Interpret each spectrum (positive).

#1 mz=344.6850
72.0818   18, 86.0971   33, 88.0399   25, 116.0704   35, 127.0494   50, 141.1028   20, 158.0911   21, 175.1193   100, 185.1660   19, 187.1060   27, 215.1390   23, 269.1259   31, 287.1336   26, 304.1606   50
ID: Small ions: 116.0704 C5H10NO2+, 88.0399 C3H6NO2+, 86.0971 C5H12N+, 72.0818 C4H10N+. Retention time: 1.2 min.

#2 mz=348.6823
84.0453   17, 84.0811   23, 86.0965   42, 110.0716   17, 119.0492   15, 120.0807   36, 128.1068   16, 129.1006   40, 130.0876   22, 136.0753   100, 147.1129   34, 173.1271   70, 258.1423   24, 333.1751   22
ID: Small ions: 86.0965 C5H12N+, 84.0811 C5H10N+, 84.0453 C4H6NO+. Retention time: 1.3 min.

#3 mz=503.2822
86.0968   45 (C5H12N+), 140.0708   59 (C7H10NO2+), 184.1085   50 (C8H14N3O2+), 185.0932   43 (C8H13N2O3+), 194.0921   36 (C9H12N3O2+), 195.0766   49 (C9H11N2O3+), 202.1183   46 (C8H16N3O3+), 203.1395   37 (C9H19N2O3+), 212.1019   100 (C9H14N3O3+), 230.1132   76 (C9H16N3O4+), 265.1293   42, 283.1402   79, 301.1492   44, 485.2748   40 (C21H37N6O7+ (H2O lost))
ID: Ion C21H39N6O8+, likely [M+H]+ of C21H38N6O8; structure open. Likely class: Carboxylic acids and derivatives. Estimated probability 0.87. Retention time: 1.3 min.
Possible structures for C21H38N6O8 [M+H]+ (probability): CC(C)CC(NC(=O)C(C)NC(=O)C(NC(=O)C(N)CCC(N)=O)C(C)O)C(=O)NC(C)C(=O)O (in silico) (0.13); something else (0.87)

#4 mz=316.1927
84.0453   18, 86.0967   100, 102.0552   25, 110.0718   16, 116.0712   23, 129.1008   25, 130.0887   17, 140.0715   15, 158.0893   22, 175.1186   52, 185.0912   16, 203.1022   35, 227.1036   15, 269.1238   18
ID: Small ions: 116.0712 C5H10NO2+, 102.0552 C4H8NO2+, 86.0967 C5H12N+, 84.0453 C4H6NO+. Retention time: 1.4 min.

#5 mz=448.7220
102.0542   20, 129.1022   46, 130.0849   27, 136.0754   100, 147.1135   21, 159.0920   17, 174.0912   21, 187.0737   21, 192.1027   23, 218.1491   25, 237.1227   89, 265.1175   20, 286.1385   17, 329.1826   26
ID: Small ions: 102.0542 C4H8NO2+. Retention time: 1.4 min.

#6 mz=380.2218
84.0821   15 (C5H10N+), 86.0971   35 (C5H12N+), 101.0715   11 (C4H9N2O+), 129.1012   27, 130.0851   16 (C6H12NO2+), 142.1220   29 (C8H16NO+), 147.1122   17 (C6H15N2O2+), 183.1133   13 (C9H15N2O2+), 187.1437   100 (C9H19N2O2+), 204.1344   43 (C8H18N3O3+), 212.0654   10 (C8H10N3O4+), 229.0923   12, 301.1486   18, 318.1776   22
ID: Tentative composition C19H30N3O5+. The call may need more than this one scan. Estimated probability 0.77. Retention time: 1.5 min.
Possible structures for C19H29N3O5 [M+H]+ (probability): Thr-Ile-Phe, CCC(C)C(NC(=O)C(N)C(C)O)C(=O)NC(Cc1ccccc1)C(=O)O (0.06); Ile-Thr-Phe, CCC(C)C(N)C(=O)NC(C(=O)NC(Cc1ccccc1)C(=O)O)C(C)O (0.04); Leu-Thr-Phe, CC(C)CC(N)C(=O)NC(C(=O)NC(Cc1ccccc1)C(=O)O)C(C)O (0.03); Thr-Leu-Phe, CC(C)CC(NC(=O)C(N)C(C)O)C(=O)NC(Cc1ccccc1)C(=O)O (0.03); something else (0.84)

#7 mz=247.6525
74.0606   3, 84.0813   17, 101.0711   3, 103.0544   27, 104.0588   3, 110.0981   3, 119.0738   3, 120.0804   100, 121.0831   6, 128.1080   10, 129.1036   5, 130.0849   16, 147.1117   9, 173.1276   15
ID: No confident match or formula. Retention time: 1.6 min.

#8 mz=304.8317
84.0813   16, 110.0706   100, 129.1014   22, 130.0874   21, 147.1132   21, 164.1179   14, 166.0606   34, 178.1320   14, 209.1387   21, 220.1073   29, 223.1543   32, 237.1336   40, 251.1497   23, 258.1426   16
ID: Small ions: 84.0813 C5H10N+. Retention time: 1.6 min.

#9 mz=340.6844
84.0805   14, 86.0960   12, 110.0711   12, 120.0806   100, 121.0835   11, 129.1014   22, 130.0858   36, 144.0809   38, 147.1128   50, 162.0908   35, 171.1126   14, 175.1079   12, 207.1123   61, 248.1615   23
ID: Small ions: 86.0960 C5H12N+, 84.0805 C5H10N+. Retention time: 1.7 min.

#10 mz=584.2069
147.0586   39 (C5H11N2OS+), 149.0737   15 (C5H13N2OS+), 177.0316   22, 181.0466   9, 231.0432   35, 325.0997   100, 326.1022   15, 327.0993   9, 379.1089   12, 437.1486   14, 454.1414   32, 455.1439   8, 566.1960   16 (C21H36N5O9S2+ (H2O lost)), 584.2050   11 (C21H38N5O10S2+ precursor)
ID: Tentative composition C21H38N5O10S2+. Estimated probability 0.52. Retention time: 1.8 min.

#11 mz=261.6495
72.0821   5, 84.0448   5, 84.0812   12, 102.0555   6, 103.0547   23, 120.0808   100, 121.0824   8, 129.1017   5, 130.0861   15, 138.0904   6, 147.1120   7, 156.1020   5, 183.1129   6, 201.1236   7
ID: Unknown. Retention time: 1.8 min.

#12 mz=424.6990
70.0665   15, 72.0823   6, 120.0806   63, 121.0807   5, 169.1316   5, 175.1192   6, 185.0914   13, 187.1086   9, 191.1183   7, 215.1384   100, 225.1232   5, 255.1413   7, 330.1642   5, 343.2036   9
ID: Small ions: 72.0823 C4H10N+, 70.0665 C4H8N+. Retention time: 1.8 min.

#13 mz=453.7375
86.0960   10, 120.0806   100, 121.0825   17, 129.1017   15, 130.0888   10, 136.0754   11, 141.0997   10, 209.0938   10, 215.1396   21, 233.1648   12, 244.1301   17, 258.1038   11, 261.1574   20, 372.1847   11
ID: Small ions: 86.0960 C5H12N+. Retention time: 1.9 min.

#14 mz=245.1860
69.0714   8 (C5H9+), 84.0818   11 (C5H10N+), 85.0293   78 (C4H5O2+), 86.0972   100 (C5H12N+), 87.1021   5, 88.0217   7, 110.0724   5, 130.0865   4, 132.1001   4, 144.1060   6, 161.1302   5 (C7H17N2O2+ (C5H8O lost)), 187.0992   4
ID: [M+H]+ of C12H24N2O3; a weak lead is Leucylleucine, CC(C)CC(N)C(=O)NC(CC(C)C)C(=O)O or something close to it. Likely class: Carboxylic acids and derivatives. Estimated probability 0.54. Retention time: 1.9 min.
Possible structures for C12H24N2O3 [M+H]+ (probability): Leucylleucine, CC(C)CC(N)C(=O)NC(CC(C)C)C(=O)O (0.54); H-Leu-Ile-OH, CCC(C)C(NC(=O)C(N)CC(C)C)C(=O)O (0.05); H-Ile-Leu-OH, CCC(C)C(N)C(=O)NC(CC(C)C)C(=O)O (0.04); Isoleucylisoleucine, CCC(C)C(N)C(=O)NC(C(=O)O)C(C)CC (0.03); something else (0.34)

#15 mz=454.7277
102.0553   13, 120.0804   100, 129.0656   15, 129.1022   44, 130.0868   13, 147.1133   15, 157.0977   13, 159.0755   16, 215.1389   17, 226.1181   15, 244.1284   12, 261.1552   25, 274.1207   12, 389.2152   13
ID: Small ions: 102.0553 C4H8NO2+. Retention time: 2.0 min.

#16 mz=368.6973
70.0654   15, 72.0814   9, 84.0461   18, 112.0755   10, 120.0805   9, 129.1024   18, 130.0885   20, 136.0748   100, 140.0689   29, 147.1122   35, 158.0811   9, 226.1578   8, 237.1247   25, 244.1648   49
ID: Small ions: 84.0461 C4H6NO+, 72.0814 C4H10N+, 70.0654 C4H8N+. Retention time: 2.0 min.

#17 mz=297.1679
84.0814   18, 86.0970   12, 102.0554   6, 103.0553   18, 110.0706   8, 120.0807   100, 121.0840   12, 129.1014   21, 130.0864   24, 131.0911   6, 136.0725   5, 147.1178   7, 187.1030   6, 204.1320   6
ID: Small ions: 102.0554 C4H8NO2+, 86.0970 C5H12N+, 84.0814 C5H10N+. Retention time: 2.1 min.

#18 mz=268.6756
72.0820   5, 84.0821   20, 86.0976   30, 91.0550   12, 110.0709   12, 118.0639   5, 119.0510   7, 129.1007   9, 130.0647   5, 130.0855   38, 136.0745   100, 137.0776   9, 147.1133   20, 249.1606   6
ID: Unknown. Retention time: 2.2 min.

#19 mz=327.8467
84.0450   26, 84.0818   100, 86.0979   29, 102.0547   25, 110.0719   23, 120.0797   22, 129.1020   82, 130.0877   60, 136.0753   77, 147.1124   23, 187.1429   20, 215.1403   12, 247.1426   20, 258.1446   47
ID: Small ions: 102.0547 C4H8NO2+, 86.0979 C5H12N+, 84.0818 C5H10N+, 84.0450 C4H6NO+. Retention time: 2.2 min.

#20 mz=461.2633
86.0970   45 (C5H12N+), 129.0648   25 (C5H9N2O2+), 169.1328   18 (C9H17N2O+), 183.1118   34 (C9H15N2O2+), 187.1441   26 (C9H19N2O2+), 196.1446   59 (C10H18N3O+), 197.1298   68 (C10H17N2O2+), 198.1326   14, 203.1022   72 (C8H15N2O4+), 214.1552   100 (C10H20N3O2+), 224.1377   15 (C11H18N3O2+), 229.1172   71 (C10H17N2O4+), 231.0982   47 (C9H15N2O5+), 242.1514   20
ID: Tentative composition C20H37N4O8+. Estimated probability 0.69. Retention time: 2.3 min.
Possible structures for C20H36N4O8 [M+H]+ (probability): CC(C)CC(N)C(=O)NC(C(=O)NC(CCC(=O)O)C(=O)NC(C(=O)O)C(C)C)C(C)O (in silico) (0.11); CCC(C)C(N)C(=O)NC(C(=O)NC(CCC(=O)O)C(=O)NC(C(=O)O)C(C)C)C(C)O (in silico) (0.03); something else (0.86)

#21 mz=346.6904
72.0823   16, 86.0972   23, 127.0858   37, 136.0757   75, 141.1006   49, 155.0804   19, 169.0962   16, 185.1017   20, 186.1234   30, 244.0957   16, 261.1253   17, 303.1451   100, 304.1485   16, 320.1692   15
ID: Small ions: 86.0972 C5H12N+, 72.0823 C4H10N+. Retention time: 2.3 min.

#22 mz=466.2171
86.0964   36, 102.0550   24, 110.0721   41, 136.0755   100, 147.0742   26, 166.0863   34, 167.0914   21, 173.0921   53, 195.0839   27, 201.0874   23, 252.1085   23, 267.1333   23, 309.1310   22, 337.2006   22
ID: Small ions: 102.0550 C4H8NO2+, 86.0964 C5H12N+. Retention time: 2.3 min.

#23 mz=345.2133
70.0657   15 (C4H8N+), 84.0818   22 (C5H10N+), 86.0973   22 (C5H12N+), 110.0711   15 (C5H8N3+), 127.0844   27, 129.1015   23, 136.0750   68 (C8H10NO+), 141.1017   27 (C7H13N2O+), 155.0826   16 (C7H11N2O2+), 169.0992   16 (C8H13N2O2+), 186.1227   17 (C8H16N3O2+), 244.0963   16, 303.1446   100, 320.1724   17
ID: Tentative composition C15H29N4O5+. Estimated probability 0.67. Retention time: 2.3 min.

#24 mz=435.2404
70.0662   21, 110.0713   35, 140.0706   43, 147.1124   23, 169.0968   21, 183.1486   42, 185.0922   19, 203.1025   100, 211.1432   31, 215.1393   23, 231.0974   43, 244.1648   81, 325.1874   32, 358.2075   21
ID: Probably not a sample metabolite as such: magnesium adduct ion, MgC15H38N3O8Na+. Estimated probability 0.59. Retention time: 2.3 min.

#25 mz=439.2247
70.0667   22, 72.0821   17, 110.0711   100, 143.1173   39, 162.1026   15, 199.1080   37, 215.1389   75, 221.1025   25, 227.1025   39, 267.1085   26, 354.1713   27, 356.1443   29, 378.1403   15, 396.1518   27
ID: Ranked ion formulas (unconfirmed): C25H31N2O5+ 0.43. Small ions: 72.0821 C4H10N+, 70.0667 C4H8N+. Retention time: 2.3 min.

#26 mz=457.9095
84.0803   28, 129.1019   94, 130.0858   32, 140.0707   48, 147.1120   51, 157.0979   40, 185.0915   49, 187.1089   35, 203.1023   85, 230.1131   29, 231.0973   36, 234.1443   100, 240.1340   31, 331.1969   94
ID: Small ions: 84.0803 C5H10N+. Retention time: 2.4 min.

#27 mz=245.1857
84.0819   12 (C5H10N+), 86.0972   100 (C5H12N+), 103.0521   4, 110.0721   13, 120.0791   10, 130.0856   15 (C6H12NO2+), 132.0959   5, 141.0999   5, 147.1172   4 (C11H15+ (CH10N2O3 lost)), 156.1039   4 (C8H14NO2+ (C4H11NO lost))
ID: [M+H]+ of C12H24N2O3; probably H-Ile-Leu-OH, CCC(C)C(N)C(=O)NC(CC(C)C)C(=O)O or a near isomer. Estimated probability 0.75. Retention time: 2.4 min.
Possible structures for C12H24N2O3 [M+H]+ (probability): Leucylleucine, CC(C)CC(N)C(=O)NC(CC(C)C)C(=O)O (0.30); H-Leu-Ile-OH, CCC(C)C(NC(=O)C(N)CC(C)C)C(=O)O (0.08); H-Ile-Leu-OH, CCC(C)C(N)C(=O)NC(CC(C)C)C(=O)O (0.06); Isoleucylisoleucine, CCC(C)C(N)C(=O)NC(C(=O)O)C(C)CC (0.04); something else (0.52)

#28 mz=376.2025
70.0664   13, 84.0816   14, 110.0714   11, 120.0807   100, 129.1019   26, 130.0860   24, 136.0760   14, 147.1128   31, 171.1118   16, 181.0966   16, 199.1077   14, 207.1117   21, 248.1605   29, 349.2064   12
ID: Small ions: 84.0816 C5H10N+, 70.0664 C4H8N+. Retention time: 2.4 min.

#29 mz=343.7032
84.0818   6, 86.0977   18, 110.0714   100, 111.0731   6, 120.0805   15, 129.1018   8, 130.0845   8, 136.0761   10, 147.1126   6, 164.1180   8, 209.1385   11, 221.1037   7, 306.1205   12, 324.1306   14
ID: Small ions: 86.0977 C5H12N+, 84.0818 C5H10N+. Retention time: 2.4 min.

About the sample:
Organism or sample type: Mus musculus
MS platform: impact
Study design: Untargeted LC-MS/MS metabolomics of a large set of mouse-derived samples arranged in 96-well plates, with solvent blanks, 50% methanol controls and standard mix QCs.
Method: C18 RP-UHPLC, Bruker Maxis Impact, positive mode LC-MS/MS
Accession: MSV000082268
